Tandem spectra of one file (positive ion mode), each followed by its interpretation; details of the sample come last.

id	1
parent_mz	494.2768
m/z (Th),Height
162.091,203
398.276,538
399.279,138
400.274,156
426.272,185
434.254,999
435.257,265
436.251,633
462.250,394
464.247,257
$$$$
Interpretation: Mass differences fit CH4O to 462.250, C2H4O2 to 434.254. No confident formula. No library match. Retention 314 s.

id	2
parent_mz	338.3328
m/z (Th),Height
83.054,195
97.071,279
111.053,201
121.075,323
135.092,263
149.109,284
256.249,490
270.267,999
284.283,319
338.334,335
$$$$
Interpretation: Small ions: 135.092 C8H11N2+. No confident formula. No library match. Retention 359 s.

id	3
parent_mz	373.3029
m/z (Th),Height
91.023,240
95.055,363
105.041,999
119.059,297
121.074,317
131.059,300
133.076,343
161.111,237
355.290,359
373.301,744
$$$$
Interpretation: Small ions: 133.076 C8H9N2+. No confident formula. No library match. Retention 322 s.

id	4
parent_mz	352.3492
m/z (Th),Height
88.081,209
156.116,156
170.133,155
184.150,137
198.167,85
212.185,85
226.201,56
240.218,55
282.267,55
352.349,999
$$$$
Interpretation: No confident formula. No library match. Retention 349 s.

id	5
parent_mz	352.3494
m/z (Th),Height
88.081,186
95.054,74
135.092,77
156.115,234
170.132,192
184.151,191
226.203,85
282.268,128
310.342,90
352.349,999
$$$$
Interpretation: Small ions: 135.092 C8H11N2+. No confident formula. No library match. Retention 351 s.

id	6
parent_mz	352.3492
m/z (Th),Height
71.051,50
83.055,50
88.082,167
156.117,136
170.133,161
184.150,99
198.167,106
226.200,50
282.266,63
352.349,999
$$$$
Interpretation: No confident formula. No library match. Retention 347 s.

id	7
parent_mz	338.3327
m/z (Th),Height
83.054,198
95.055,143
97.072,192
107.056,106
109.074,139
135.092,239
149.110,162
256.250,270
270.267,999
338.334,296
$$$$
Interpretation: No confident formula. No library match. Retention 358 s.

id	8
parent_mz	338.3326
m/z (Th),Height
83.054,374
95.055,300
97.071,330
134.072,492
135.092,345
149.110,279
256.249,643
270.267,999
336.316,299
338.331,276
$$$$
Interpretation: Small ions: 135.092 C8H11N2+. No confident formula. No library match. Retention 353 s.

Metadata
Sample origin: Moorena bouillonii
Acquired on: impact HD
Extract: dichloromethane-methanol (2:1)
Shrimp association: shrimp
Setting: Paracel Islands
Latitude and longitude as deposited: 16.85 N, 112.35 E
Material: cyanobacterial biomass
Data set: Moorena bouillonii extracts
Repository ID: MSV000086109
